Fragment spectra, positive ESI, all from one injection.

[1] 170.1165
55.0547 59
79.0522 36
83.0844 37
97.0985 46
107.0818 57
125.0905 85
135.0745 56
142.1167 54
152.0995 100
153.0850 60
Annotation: Losses from the precursor: C3H9NO2 to 79.0522. Fragments with one fitting formula: 55.0547 C4H7+. Retention time: 0.3 min.

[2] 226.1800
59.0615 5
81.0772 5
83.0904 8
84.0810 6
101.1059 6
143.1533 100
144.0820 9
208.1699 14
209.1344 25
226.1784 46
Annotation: Likely formula C13H23NO2 ([M+H]+, ion C13H24NO2+). Retention time: 0.4 min.

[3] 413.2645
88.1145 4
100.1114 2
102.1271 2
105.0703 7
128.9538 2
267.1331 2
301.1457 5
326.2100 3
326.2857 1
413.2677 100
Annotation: Fragments with one fitting formula: 105.0703 C8H9+, 102.1271 C6H16N+, 100.1114 C6H14N+. Retention time: 0.4 min.

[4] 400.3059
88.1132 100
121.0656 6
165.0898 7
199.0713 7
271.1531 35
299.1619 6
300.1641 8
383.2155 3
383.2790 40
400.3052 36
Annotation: Tentative composition C22H42NO5+. This spectrum alone may not be enough to confirm it. (p = 0.67). Retention time: 1.2 min.
Peak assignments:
  400.3052 C22H42NO5+ precursor
  383.2790 C22H39O5+
  271.1531 C14H23O5+
  121.0656 C8H9O+

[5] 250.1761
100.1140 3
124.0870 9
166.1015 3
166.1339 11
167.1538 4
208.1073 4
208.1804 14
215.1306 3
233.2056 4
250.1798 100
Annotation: No annotation. Retention time: 2.5 min.

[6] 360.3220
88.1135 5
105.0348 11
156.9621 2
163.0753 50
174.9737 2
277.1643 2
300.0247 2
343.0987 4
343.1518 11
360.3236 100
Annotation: Tentative composition C22H43NNaO+. Another ion of the same compound would help confirm this. Retention time: 3.7 min.

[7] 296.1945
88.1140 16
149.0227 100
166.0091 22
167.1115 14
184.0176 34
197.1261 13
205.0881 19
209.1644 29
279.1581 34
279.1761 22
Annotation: Unknown. Retention time: 6.6 min.

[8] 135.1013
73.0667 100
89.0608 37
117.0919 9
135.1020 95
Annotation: Tentative composition C6H15O3+. This spectrum alone may not be enough to confirm it. Retention time: 7.7 min.

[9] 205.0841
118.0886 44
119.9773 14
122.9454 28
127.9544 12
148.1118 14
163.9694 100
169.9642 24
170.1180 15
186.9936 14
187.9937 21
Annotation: Not annotated. Retention time: 7.7 min.

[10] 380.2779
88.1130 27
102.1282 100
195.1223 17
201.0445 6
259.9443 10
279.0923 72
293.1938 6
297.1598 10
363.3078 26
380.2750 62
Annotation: Fragments with one fitting formula: 102.1282 C6H16N+, 88.1130 C5H14N+. Retention time: 8.4 min.

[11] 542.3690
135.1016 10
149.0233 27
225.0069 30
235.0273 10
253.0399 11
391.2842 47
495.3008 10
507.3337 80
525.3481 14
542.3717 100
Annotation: Losses from the precursor: H2O + NH3 to 507.3337. Fragments with one fitting formula: 135.1016 C6H15O3+. Retention time: 8.6 min.

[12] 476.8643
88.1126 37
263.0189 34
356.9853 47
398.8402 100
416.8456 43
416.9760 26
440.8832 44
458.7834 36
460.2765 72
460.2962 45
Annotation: Losses from the precursor: C2H4O2 to 416.8456. Fragments with one fitting formula: 88.1126 C5H14N+. Retention time: 10.6 min.

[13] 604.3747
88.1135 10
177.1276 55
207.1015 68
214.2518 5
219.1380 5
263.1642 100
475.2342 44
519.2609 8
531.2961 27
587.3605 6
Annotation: Ranked ion formulas (unconfirmed): C36H50N3O5+ (79% of fragment height). Retention time: 12.9 min.

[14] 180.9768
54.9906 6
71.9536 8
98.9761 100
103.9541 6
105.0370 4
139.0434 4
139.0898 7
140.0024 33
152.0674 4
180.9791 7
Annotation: Likely inorganic or metal-containing ion. (p = 0.80). Retention time: 18.1 min.

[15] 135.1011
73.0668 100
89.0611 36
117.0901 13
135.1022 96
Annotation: Tentative composition C6H15O3+. This spectrum alone may not be enough to confirm it. Retention time: 18.2 min.

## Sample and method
Material: lipid standards
Method: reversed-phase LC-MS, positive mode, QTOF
Run type: standard
Study: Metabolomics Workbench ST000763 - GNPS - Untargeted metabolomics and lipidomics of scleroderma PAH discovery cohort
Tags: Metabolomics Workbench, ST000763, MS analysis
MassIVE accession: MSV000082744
